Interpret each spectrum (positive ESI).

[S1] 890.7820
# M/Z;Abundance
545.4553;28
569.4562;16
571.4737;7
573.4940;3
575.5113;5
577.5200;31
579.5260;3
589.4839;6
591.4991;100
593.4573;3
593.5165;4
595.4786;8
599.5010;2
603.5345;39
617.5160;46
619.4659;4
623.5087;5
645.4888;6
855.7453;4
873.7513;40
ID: Best ion formula, uncertain: C55H104NO7+. RT = 577 s.
Peak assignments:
- m/z 873.7513 C55H101O7+ loss of NH3
- m/z 617.5160 C39H69O5+
- m/z 603.5345 C39H71O4+
- m/z 591.4991 C37H67O5+
- m/z 589.4839 C37H65O5+
- m/z 577.5200 C37H69O4+
- m/z 545.4553 C35H61O4+

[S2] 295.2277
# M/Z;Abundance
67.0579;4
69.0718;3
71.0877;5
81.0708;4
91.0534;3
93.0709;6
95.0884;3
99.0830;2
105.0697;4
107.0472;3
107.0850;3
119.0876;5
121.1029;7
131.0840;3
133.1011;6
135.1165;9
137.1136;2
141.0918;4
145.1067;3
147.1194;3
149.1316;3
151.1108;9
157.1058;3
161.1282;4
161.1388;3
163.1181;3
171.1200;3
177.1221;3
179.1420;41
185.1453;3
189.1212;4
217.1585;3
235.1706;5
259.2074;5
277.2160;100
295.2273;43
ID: Likely formula C18H30O3 ([M+H]+, ion C18H31O3+). A better scan would help confirm this. RT = 571 s.
Peak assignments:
- m/z 295.2273 C18H31O3+ precursor
- m/z 277.2160 C18H29O2+ loss of H2O
- m/z 235.1706 C15H23O2+ loss of C3H8O
- m/z 135.1165 C10H15+
- m/z 133.1011 C10H13+
- m/z 105.0697 C8H9+
- m/z 93.0709 C7H9+
- m/z 81.0708 C6H9+

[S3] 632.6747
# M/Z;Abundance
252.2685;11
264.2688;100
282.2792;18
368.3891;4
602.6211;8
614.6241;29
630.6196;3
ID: Candidate ion formulas, none certain: C43H86NO+ 0.26. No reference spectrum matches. RT = 535 s

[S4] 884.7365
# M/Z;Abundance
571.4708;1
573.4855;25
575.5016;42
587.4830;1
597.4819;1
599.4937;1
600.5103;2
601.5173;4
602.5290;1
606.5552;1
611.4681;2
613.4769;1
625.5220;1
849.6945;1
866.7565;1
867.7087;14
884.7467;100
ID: Best ion formula, uncertain: C55H98NO7+. RT = 572 s.
Peak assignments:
- m/z 867.7087 C55H95O7+ loss of NH3
- m/z 611.4681 C39H63O5+
- m/z 601.5173 C39H69O4+
- m/z 575.5016 C37H67O4+
- m/z 573.4855 C37H65O4+

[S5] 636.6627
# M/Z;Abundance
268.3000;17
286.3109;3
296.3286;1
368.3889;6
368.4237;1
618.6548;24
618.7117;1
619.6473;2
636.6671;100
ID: [M+H]+ of C42H85NO2; a weak lead is N-[(2S,3R)-3-hydroxyoctadecan-2-yl]tetracosanamide, CCCCCCCCCCCCCCCCCCCCCCCC(=O)NC(C)C(O)CCCCCCCCCCCCCCC or something close to it. RT = 558 s.
Ranked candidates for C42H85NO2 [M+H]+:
- N-[(2S,3R)-3-hydroxyoctadecan-2-yl]tetracosanamide, CCCCCCCCCCCCCCCCCCCCCCCC(=O)NC(C)C(O)CCCCCCCCCCCCCCC (53%)
- N-(1-hydroxyoctadecan-2-yl)tetracosanamide, CCCCCCCCCCCCCCCCCCCCCCCC(=O)NC(CO)CCCCCCCCCCCCCCCC (5%)
- other (42%)
Peak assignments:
- m/z 636.6671 C42H86NO2+ precursor
- m/z 618.6548 C42H84NO+ loss of H2O
- m/z 368.3889 C24H50NO+
- m/z 286.3109 C18H40NO+
- m/z 268.3000 C18H38N+

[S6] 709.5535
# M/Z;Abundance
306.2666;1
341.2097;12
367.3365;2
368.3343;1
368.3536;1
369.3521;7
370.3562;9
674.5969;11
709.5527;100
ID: Probably CE 20:5;O, C47H74O3, as [M+Na]+. Another ion of the same compound would help confirm this. RT = 565 s.
Peak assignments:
- m/z 709.5527 C47H74NaO3+ precursor
- m/z 369.3521 C27H45+
- m/z 367.3365 C27H43+

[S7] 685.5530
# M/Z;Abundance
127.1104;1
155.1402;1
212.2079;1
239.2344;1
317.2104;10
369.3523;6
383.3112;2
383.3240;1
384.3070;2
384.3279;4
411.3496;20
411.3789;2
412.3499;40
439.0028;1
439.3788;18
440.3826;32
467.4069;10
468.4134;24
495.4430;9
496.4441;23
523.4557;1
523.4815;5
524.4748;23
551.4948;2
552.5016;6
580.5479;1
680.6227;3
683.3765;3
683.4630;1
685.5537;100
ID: Best ion formula, uncertain: C45H74NaO3+. Another ion of the same compound would help confirm this. RT = 548 s

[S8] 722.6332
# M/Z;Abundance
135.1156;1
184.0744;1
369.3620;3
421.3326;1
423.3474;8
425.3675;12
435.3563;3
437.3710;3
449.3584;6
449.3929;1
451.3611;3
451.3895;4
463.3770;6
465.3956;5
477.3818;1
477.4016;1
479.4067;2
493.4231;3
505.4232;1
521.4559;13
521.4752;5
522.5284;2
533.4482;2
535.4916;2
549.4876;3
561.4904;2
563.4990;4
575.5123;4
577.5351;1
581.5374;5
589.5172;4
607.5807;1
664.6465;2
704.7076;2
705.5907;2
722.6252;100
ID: Best ion formula, uncertain: C44H84NO6+. RT = 549 s.
Peak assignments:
- m/z 722.6252 C44H84NO6+ precursor
- m/z 607.5807 C43H75O+
- m/z 589.5172 C38H69O4+
- m/z 577.5351 C41H69O+
- m/z 561.4904 C36H65O4+
- m/z 549.4876 C35H65O4+
- m/z 521.4559 C33H61O4+
- m/z 505.4232 C32H57O4+
- m/z 493.4231 C31H57O4+
- m/z 477.3818 C29H51NO4+•
- m/z 465.3956 C29H53O4+
- m/z 463.3770 C29H51O4+
- m/z 423.3474 C26H47O4+
- m/z 421.3326 C26H45O4+

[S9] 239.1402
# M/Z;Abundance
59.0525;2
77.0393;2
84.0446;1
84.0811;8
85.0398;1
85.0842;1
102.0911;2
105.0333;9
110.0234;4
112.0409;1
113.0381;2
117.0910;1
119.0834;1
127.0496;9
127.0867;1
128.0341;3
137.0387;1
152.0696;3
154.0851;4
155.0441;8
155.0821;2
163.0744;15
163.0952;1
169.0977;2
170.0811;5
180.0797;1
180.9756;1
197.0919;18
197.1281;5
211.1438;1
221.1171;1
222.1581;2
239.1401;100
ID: Precursor loses C2H2O to 197.1281, C3H6 to 197.0919. By mass alone: 128.0341 C5H6NO3+, 127.0867 C6H11N2O+, 127.0496 C5H7N2O2+, 110.0234 C5H4NO2+, 85.0398 C3H5N2O+, 84.0811 C5H10N+, 84.0446 C4H6NO+, 77.0393 C6H5+. Often a marker: 84.0811 (lysine or pipecolate immonium); isomers are possible. No formula scored well. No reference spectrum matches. RT = 575 s

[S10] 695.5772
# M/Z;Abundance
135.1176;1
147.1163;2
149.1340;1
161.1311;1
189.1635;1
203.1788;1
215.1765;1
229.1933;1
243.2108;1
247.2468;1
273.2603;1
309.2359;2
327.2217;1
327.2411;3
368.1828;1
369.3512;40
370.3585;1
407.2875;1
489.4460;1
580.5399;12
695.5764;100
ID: Probably CE 20:4, C47H76O2, as [M+Na]+. A better scan would help confirm this. RT = 548 s.
Peak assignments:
- m/z 695.5764 C47H76NaO2+ precursor
- m/z 147.1163 C11H15+

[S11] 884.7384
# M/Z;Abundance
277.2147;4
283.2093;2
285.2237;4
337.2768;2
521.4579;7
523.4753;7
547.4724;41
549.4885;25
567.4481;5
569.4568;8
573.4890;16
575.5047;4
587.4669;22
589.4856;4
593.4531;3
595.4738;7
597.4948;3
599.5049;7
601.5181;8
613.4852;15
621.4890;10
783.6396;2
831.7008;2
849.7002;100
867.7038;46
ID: Best ion formula, uncertain: C55H98NO7+. RT = 531 s.
Peak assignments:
- m/z 867.7038 C55H95O7+ loss of NH3
- m/z 849.7002 C55H93O6+ loss of H2O + NH3
- m/z 613.4852 C39H65O5+
- m/z 601.5181 C39H69O4+
- m/z 599.5049 C39H67O4+
- m/z 595.4738 C39H63O4+
- m/z 589.4856 C37H65O5+
- m/z 587.4669 C37H63O5+
- m/z 573.4890 C37H65O4+
- m/z 569.4568 C37H61O4+
- m/z 549.4885 C35H65O4+
- m/z 547.4724 C35H63O4+
- m/z 521.4579 C33H61O4+

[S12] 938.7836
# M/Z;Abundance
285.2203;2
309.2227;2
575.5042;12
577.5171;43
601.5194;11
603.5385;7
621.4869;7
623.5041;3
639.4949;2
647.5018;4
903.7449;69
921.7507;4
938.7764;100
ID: Best ion formula, uncertain: C59H104NO7+. RT = 557 s.
Peak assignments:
- m/z 938.7764 C59H104NO7+ precursor
- m/z 921.7507 C59H101O7+ loss of NH3
- m/z 903.7449 C59H99O6+ loss of H2O + NH3
- m/z 623.5041 C41H67O4+
- m/z 621.4869 C41H65O4+
- m/z 601.5194 C39H69O4+
- m/z 577.5171 C37H69O4+
- m/z 575.5042 C37H67O4+

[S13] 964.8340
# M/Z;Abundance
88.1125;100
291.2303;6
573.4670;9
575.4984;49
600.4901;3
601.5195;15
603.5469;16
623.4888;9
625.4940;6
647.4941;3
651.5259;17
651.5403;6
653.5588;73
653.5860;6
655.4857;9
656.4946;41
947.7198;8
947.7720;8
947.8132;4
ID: Best ion formula, uncertain: C62H110NO6+. RT = 595 s.
Peak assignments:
- m/z 653.5860 C44H77O3+
- m/z 651.5259 C42H69NO4+•
- m/z 601.5195 C39H69O4+

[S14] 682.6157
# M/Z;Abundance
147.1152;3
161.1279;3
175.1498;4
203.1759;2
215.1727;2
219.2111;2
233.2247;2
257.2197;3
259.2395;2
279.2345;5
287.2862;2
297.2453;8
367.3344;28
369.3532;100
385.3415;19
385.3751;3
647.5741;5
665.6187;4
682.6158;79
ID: Lipid CE 18:2;O (C45H76O3, [M+NH4]+); chains and positions are not fixed. A better scan would help confirm this. RT = 594 s.
Peak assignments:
- m/z 682.6158 C45H80NO3+ precursor
- m/z 647.5741 C45H75O2+ loss of H2O + NH3
- m/z 369.3532 C27H45+
- m/z 367.3344 C27H43+

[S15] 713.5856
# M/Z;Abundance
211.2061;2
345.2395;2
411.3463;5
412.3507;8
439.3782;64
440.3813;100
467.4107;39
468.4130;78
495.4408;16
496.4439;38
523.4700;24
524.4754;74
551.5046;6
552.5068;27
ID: Ion formula C47H78NaO3+; adduct and structure open. Another ion of the same compound would help confirm this. Much of the strong signal is not assigned to this ion. RT = 569 s

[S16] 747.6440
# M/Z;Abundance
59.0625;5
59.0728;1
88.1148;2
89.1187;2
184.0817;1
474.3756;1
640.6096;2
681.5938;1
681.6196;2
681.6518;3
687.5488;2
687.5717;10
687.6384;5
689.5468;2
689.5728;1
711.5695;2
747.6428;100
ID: Best ion formula, uncertain: C42H88N2O6P+. A better scan would help confirm this. RT = 556 s

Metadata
Source given for the study: Homo sapiens
Data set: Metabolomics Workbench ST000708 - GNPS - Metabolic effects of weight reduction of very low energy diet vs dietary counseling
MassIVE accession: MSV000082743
